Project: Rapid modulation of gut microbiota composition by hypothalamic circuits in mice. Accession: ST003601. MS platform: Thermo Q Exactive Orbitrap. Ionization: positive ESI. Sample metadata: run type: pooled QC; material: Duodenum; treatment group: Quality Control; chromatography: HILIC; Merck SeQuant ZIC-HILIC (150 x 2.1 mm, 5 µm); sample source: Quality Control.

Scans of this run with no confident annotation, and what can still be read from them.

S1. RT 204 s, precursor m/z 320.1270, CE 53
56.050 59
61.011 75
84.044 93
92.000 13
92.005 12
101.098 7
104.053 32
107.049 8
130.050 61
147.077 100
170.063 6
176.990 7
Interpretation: [M+H]+ of C12H21N3O5S; probably N-acetyl-methionyl-glutamine, CSCCC(NC(C)=O)C(=O)NC(CCC(N)=O)C(=O)O or a near isomer. Likely class: Carboxylic acids and derivatives. (p = 0.76).
Chance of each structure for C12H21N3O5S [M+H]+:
  0.76 N-acetyl-methionyl-glutamine, CSCCC(NC(C)=O)C(=O)NC(CCC(N)=O)C(=O)O
  0.24 something else
Annotated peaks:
  170.063: C8H12NOS+
  147.077: C5H11N2O3+
  130.050: C5H8NO3+
  107.049: C7H7O+
  104.053: C4H10NS+
  92.000: C4N2O+•
  84.044: C4H6NO+
  61.011: C2H5S+
  56.050: C3H6N+

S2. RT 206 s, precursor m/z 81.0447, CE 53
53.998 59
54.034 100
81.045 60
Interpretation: Likely formula C4H4N2 ([M+H]+, ion C4H5N2+). (p = 0.77).
Chance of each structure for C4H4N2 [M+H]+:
  0.30 Pyrimidine, c1cncnc1
  0.18 Pyrazine, c1cnccn1
  0.10 Pyridazine, c1ccnnc1
  0.42 something else
Annotated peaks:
  81.045: C4H5N2+ precursor
  54.034: C3H4N+ (loss of HCN)

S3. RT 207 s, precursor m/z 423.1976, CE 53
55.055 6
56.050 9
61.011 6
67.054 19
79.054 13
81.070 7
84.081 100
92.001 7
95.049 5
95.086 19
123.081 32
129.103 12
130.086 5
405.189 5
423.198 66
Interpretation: Likely formula C18H34N2O5S2 ([M+H]+, ion C18H35N2O5S2+). Likely class: Carboxylic acids and derivatives. A better scan would help confirm this. (p = 0.75).
Annotated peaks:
  423.198: C18H35N2O5S2+ precursor
  405.189: C18H33N2O4S2+ (loss of H2O)
  130.086: C6H12NO2+
  129.103: C6H13N2O+
  123.081: C8H11O+
  95.086: C7H11+
  95.049: C6H7O+
  84.081: C5H10N+
  81.070: C6H9+
  79.054: C6H7+
  67.054: C5H7+
  61.011: C2H5S+
  56.050: C3H6N+
  55.055: C4H7+

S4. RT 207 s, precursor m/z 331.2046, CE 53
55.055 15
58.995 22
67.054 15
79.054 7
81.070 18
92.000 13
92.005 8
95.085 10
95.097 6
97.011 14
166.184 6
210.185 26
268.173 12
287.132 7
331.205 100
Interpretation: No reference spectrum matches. Formula candidates: C16H31N2O3S+ (79% of fragment height). If right, neutral C16H30N2O3S, [M+H]+. Under C16H31N2O3S+: assigned ions: 268.173 C15H26NOS+, 210.185 C13H24NO+, 97.011 C5H5S+, 95.085 C7H11+, 81.070 C6H9+, 79.054 C6H7+, 67.054 C5H7+, 58.995 C2H3S+, 55.055 C4H7+.

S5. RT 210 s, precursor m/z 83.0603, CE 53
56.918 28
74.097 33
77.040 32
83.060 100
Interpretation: Best ion formula, uncertain: C4H7N2+.

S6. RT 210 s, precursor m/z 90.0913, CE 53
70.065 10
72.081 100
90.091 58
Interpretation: [M+H]+ of C4H11NO, probably Dimethylethanolamine, CN(C)CCO. Likely class: Organonitrogen compounds. (p = 0.77).
Chance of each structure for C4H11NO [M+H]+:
  0.77 Dimethylethanolamine, CN(C)CCO
  0.23 something else
Annotated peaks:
  90.091: C4H12NO+ precursor
  72.081: C4H10N+ (loss of H2O)

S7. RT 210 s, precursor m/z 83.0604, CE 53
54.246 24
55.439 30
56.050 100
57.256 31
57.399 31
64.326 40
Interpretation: Composition C4H7N2+; not identified further. A better scan would help confirm this. Much of the strong signal is not assigned to this ion.

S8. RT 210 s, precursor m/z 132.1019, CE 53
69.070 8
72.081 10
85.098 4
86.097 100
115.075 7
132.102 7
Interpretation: Tentatively Leucine, CC(C)CC(N)C(=O)O or a related isomer (C6H13NO2, [M+H]+). Likely class: Carboxylic acids and derivatives. (p = 0.54).
Chance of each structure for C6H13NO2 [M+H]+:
  0.28 Leucine, CC(C)CC(N)C(=O)O
  0.09 Isoleucine, CCC(C)C(N)C(=O)O
  0.63 something else
Annotated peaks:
  132.102: C6H14NO2+ precursor
  115.075: C6H11O2+ (loss of NH3)
  86.097: C5H12N+ (loss of CH2O2)
  72.081: C4H10N+ (loss of C2H4O2)
  69.070: C5H9+ (loss of CH5NO2)

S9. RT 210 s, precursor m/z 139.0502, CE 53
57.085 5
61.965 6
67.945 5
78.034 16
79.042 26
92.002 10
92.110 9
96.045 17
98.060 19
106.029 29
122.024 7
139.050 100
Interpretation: Composition C6H7N2O2+; not identified further.

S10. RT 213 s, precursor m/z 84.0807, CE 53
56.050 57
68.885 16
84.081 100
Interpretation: Composition C5H10N+; not identified further. A better scan would help confirm this. (p = 0.98) The spectrum may be mixed.
Chance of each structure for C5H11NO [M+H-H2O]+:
  0.18 Isovaleramide, CC(C)CC(N)=O
  0.04 N-Butylformamide, CCCCNC=O
  0.78 something else
Annotated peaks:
  84.081: C5H10N+ precursor
  56.050: C3H6N+ (loss of C2H4)

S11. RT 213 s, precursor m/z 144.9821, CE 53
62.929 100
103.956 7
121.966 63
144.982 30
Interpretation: Reads as inorganic or metal-containing ion. (p = 0.80)

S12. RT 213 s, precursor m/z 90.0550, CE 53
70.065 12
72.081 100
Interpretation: Composition C3H8NO2+; not identified further. Much of the strong signal is not assigned to this ion. The spectrum may be mixed.

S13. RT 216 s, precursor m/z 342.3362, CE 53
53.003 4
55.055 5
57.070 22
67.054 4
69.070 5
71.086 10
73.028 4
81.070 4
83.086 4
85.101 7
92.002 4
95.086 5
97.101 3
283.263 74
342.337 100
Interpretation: [M]+ of C21H44NO2; probably hexadecanoylcholine, CCCCCCCCCCCCCCCC(=O)OCC[N+](C)(C)C or a near isomer. Likely class: Organonitrogen compounds. (p = 0.70).
Chance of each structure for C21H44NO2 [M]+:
  0.70 hexadecanoylcholine, CCCCCCCCCCCCCCCC(=O)OCC[N+](C)(C)C
  0.30 something else
Annotated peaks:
  342.337: C21H44NO2+ precursor
  283.263: C18H35O2+ (loss of C3H9N)
  97.101: C7H13+
  95.086: C7H11+
  85.101: C6H13+
  83.086: C6H11+
  81.070: C6H9+
  73.028: C3H5O2+
  71.086: C5H11+
  69.070: C5H9+
  67.054: C5H7+
  57.070: C4H9+
  55.055: C4H7+
  53.003: C3HO+

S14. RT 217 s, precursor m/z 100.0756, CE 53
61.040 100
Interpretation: Composition C5H10NO+; not identified further. Much of the strong signal is not assigned to this ion.

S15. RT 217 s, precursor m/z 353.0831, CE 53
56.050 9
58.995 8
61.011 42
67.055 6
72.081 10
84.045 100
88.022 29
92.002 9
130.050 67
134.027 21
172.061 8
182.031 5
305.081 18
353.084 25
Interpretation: Likely formula C12H20N2O6S2 ([M+H]+, ion C12H21N2O6S2+). Likely class: Carboxylic acids and derivatives. (p = 0.90).
Chance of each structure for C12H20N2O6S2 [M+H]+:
  0.17 CSCSCC(NC(=O)CCC(NC(C)=O)C(=O)O)C(=O)O (in silico)
  0.83 something else
Annotated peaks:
  353.084: C12H21N2O6S2+ precursor
  305.081: C11H17N2O6S+ (loss of CH4S)
  182.031: C5H12NO2S2+
  172.061: C7H10NO4+
  134.027: C4H8NO2S+
  130.050: C5H8NO3+
  88.022: C3H6NS+
  84.045: C4H6NO+
  72.081: C4H10N+
  67.055: C5H7+
  61.011: C2H5S+
  58.995: C2H3S+
  56.050: C3H6N+

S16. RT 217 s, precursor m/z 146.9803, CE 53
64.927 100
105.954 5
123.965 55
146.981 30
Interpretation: Reads as inorganic or metal-containing ion. (p = 0.80)

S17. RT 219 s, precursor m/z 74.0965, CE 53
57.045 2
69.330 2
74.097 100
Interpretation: Best ion formula, uncertain: C4H12N+. A better scan would help confirm this.

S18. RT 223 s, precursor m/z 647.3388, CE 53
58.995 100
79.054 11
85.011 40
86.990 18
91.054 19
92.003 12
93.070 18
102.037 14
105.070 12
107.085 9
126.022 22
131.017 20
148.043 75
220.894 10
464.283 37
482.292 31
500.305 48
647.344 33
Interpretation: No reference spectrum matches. Formula: undetermined. Low-mass fragments fit 107.085 C8H11+, 105.070 C8H9+, 93.070 C7H9+, 91.054 C7H7+, 79.054 C6H7+. Possible markers: 91.054 (benzyl or tropylium).

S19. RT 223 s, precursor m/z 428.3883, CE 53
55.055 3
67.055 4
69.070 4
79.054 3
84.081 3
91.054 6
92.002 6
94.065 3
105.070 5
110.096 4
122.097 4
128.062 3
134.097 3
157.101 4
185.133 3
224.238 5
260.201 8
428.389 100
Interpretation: Best ion formula, uncertain: C29H50NO+. (p = 0.59).
Annotated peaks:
  428.389: C29H50NO+ precursor
  260.201: C17H26NO+
  224.238: C15H30N+
  185.133: C14H17+
  157.101: C12H13+
  134.097: C9H12N+
  128.062: C10H8+•
  122.097: C8H12N+
  110.096: C7H12N+
  105.070: C8H9+
  94.065: C6H8N+
  91.054: C7H7+
  84.081: C5H10N+
  79.054: C6H7+
  69.070: C5H9+
  67.055: C5H7+
  55.055: C4H7+

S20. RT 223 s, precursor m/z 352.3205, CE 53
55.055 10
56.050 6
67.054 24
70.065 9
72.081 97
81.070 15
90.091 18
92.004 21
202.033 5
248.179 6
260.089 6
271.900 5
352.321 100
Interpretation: Tentatively 2-(dimethylamino)ethyl (9Z,12Z)-octadeca-9,12-dienoate, CCCCCC=CCC=CCCCCCCCC(=O)OCCN(C)C or a related isomer (C22H41NO2, [M+H]+). Likely class: Fatty Acyls. (p = 0.53).
Chance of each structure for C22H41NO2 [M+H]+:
  0.53 2-(dimethylamino)ethyl (9Z,12Z)-octadeca-9,12-dienoate, CCCCCC=CCC=CCCCCCCCC(=O)OCCN(C)C
  0.05 N-(1-hydroxybutan-2-yl)octadeca-9,12-dienamide, CCCCCC=CCC=CCCCCCCCC(=O)NC(CC)CO
  0.42 something else
Annotated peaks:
  352.321: C22H42NO2+ precursor
  90.091: C4H12NO+
  81.070: C6H9+
  72.081: C4H10N+
  70.065: C4H8N+
  67.054: C5H7+
  56.050: C3H6N+
  55.055: C4H7+

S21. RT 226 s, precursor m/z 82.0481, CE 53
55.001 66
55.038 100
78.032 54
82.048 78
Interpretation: Composition C4H5N2+; not identified further. The selected precursor is its M+1 isotope peak.

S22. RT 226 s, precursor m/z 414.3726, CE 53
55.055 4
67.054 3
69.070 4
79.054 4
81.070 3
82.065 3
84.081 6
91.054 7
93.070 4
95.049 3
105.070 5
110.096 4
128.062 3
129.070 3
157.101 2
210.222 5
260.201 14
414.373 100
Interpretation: Best ion formula, uncertain: C28H48NO+. A better scan would help confirm this. (p = 0.79).
Annotated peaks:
  414.373: C28H48NO+ precursor
  260.201: C17H26NO+
  210.222: C14H28N+
  157.101: C12H13+
  129.070: C10H9+
  128.062: C10H8+•
  110.096: C7H12N+
  105.070: C8H9+
  95.049: C6H7O+
  93.070: C7H9+
  91.054: C7H7+
  84.081: C5H10N+
  82.065: C5H8N+
  81.070: C6H9+
  79.054: C6H7+
  69.070: C5H9+
  67.054: C5H7+
  55.055: C4H7+

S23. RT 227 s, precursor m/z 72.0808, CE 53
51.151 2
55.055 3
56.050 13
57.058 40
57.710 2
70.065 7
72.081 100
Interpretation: Composition C4H10N+; not identified further. Possibly formed in the source. (p = 1.00).
Annotated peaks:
  72.081: C4H10N+ precursor
  56.050: C3H6N+ (loss of CH4)
  55.055: C4H7+ (loss of NH3)

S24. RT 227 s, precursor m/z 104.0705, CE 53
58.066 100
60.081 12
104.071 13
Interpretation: Likely formula C4H9NO2 ([M+H]+, ion C4H10NO2+). Likely class: Carboxylic acids and derivatives. (p = 0.71).
Chance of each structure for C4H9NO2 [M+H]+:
  0.27 Dimethylglycine, CN(C)CC(=O)O
  0.06 N-Ethylglycine, CCNCC(=O)O
  0.04 3-amino-1-hydroxybutan-2-one, CC(N)C(=O)CO
  0.63 something else
Annotated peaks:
  104.071: C4H10NO2+ precursor
  60.081: C3H10N+ (loss of CO2)
  58.066: C3H8N+ (loss of CH2O2)

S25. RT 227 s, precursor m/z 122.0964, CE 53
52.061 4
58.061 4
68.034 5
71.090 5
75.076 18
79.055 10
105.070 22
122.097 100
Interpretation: Composition C8H12N+; not identified further.
